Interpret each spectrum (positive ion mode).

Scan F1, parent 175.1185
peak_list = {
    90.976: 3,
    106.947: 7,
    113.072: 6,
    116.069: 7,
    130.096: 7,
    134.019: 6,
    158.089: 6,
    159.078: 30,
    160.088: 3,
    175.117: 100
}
Composition C6H15N4O2+; not identified further. This scan alone may not settle the call. RT 0.3 min.

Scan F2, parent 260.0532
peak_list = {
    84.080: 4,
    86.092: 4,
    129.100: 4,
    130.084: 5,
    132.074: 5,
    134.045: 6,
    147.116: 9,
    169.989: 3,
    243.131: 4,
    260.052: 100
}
Best ion formula, uncertain: C6H15NO8P+. This scan alone may not settle the call. RT 0.3 min.

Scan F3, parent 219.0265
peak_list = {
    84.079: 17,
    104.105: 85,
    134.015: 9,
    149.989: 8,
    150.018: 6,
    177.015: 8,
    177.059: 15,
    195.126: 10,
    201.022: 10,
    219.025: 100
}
Reads as inorganic or metal-containing ion. This scan alone may not settle the call. Confidence 0.76. RT 0.3 min.

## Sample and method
Sample origin: Mus musculus
Acquired on: maXis
Study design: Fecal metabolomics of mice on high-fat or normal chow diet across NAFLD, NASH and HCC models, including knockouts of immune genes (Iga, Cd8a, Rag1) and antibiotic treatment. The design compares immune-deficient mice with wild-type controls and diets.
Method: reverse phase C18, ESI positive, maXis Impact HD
Health: NASH, obesity, CD8KO
Strain: C57Bl/6
Genotype: Cd8a knockout
Extract: ethanol-water (9:1)
Time: 6 months
Antibiotics: none
Material: feces
Treatment: high-fat diet
Data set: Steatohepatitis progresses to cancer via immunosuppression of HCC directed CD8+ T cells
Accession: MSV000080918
